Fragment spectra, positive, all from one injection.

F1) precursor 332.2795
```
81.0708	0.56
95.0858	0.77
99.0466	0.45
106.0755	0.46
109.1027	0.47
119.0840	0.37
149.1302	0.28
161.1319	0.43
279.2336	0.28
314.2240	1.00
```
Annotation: The ion is C18H38NO4+. This scan alone may not settle the call. RT = 4.9 min

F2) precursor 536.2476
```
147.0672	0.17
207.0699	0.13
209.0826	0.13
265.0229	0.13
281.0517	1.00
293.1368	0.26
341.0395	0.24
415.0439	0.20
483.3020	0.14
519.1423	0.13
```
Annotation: Reads as siloxane background ion. This scan alone may not settle the call. Confidence 0.93. RT = 4.9 min

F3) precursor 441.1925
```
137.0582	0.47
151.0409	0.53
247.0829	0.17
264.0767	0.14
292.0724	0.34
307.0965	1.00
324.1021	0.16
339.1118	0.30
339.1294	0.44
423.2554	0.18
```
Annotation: Ion formula probably C25H29O7+. This scan alone may not settle the call. Some main peaks are unassigned, so the spectrum may be mixed. RT = 4.9 min

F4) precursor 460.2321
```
137.0608	0.40 = C8H9O2+
185.0604	0.26 = C12H9O2+
187.0746	0.20 = C12H11O2+
217.0852	0.16 = C13H13O3+
231.0836	0.14
248.0810	0.15
263.1028	0.27
263.1157	0.14
291.1013	0.57
323.1317	1.00
```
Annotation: The ion is C25H34NO7+. Confidence 0.99. RT = 5.1 min

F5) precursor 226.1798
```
55.0564	0.47
69.0720	0.39
79.0547	0.84 = C6H7+ (loss of C7H17NO2)
81.0697	0.66 = C6H9+ (loss of C7H15NO2)
91.0564	1.00
93.0698	0.68 = C7H9+ (loss of C6H15NO2)
95.0900	0.49
97.0654	0.42 = C6H9O+ (loss of C7H15NO)
97.1019	0.42 = C7H13+ (loss of C6H11NO2)
180.1726	0.95
```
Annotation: The ion is C13H24NO2+. Confidence 0.98. RT = 4.9 min

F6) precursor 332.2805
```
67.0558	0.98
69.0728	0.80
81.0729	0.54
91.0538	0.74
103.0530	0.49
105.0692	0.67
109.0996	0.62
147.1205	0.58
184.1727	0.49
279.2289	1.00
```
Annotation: The ion is C18H38NO4+. This scan alone may not settle the call. RT = 5.0 min

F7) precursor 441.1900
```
137.0595	0.70 = C8H9O2+
175.0825	0.10
203.0687	0.23 = C12H11O3+
215.0680	0.09
219.0800	0.16 = C16H11O+
247.0778	0.35 = C17H11O2+ (loss of C8H18O5)
296.1081	0.22
307.0930	0.65
339.1218	1.00 = C20H19O5+ (loss of C5H10O2)
405.2780	0.07
```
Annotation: Likely formula C25H28O7 ([M+H]+, ion C25H29O7+). This scan alone may not settle the call. Confidence 0.77. RT = 4.9 min.
Chance of each structure for C25H28O7 [M+H]+: COc1cc(C2Oc3c(OC)cc(C=CC=O)cc3C2COC(=O)CC(C)C)ccc1O (0.31) | something else (0.69)

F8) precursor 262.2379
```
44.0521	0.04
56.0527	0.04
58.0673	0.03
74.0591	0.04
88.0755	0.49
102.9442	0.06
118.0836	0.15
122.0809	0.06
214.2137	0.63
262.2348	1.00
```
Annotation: By mass alone: 122.0809 C4H12NO3+, 88.0755 C4H10NO+, 74.0591 C3H8NO+. RT = 5.0 min

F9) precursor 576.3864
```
110.0753	0.10
178.1386	0.16
223.1577	0.10
251.1536	0.07 = C17H19N2+
305.1984	0.07 = C16H25N4O2+
350.2189	0.08 = C17H28N5O3+
392.2349	0.06
463.2906	0.31 = C24H39N4O5+ (loss of C5H11N3)
491.2817	0.07
576.3836	1.00 = C29H50N7O5+ precursor
```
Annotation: Ion formula probably C29H50N7O5+. This scan alone may not settle the call. Confidence 0.86. RT = 4.9 min

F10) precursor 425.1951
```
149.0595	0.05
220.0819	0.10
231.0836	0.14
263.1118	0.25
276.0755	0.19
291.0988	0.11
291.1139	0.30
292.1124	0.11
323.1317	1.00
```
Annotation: Ion formula probably C25H29O6+. This scan alone may not settle the call. Some main peaks are unassigned, so the spectrum may be mixed. RT = 5.0 min

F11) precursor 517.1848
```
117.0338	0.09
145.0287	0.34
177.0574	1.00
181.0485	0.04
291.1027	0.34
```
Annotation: Ion formula probably C30H29O8+. This scan alone may not settle the call. Some main peaks are unassigned, so the spectrum may be mixed. RT = 4.9 min

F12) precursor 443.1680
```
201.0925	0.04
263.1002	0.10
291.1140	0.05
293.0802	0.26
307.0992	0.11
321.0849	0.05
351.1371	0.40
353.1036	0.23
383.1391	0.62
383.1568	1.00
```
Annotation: Ion formula probably C24H27O8+. Another ion of the same compound would help confirm this. Some main peaks are unassigned, so the spectrum may be mixed. RT = 4.9 min

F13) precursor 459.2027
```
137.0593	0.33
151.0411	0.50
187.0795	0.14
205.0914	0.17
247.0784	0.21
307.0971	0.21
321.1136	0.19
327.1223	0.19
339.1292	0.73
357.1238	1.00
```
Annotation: Ion formula probably C25H31O8+. Another ion of the same compound would help confirm this. Some main peaks are unassigned, so the spectrum may be mixed. RT = 4.9 min

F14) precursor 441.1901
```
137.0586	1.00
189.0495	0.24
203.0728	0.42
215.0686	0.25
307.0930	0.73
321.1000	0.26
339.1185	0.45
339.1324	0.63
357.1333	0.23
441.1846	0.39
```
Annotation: The ion is C25H29O7+. This scan alone may not settle the call. RT = 4.9 min

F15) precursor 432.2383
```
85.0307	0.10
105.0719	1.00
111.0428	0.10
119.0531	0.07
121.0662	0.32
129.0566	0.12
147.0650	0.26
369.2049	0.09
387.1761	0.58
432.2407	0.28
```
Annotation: Ion formula probably C24H34NO6+. Some main peaks are unassigned, so the spectrum may be mixed. RT = 5.2 min

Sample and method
Source given for the study: unidentified soil organisms
MS platform: TripleTOF 5600
Study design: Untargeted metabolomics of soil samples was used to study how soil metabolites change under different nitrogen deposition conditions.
Material: soil
Method: positive mode, TripleTOF 5600
Project: Nitrogen deposition soil samples
Repository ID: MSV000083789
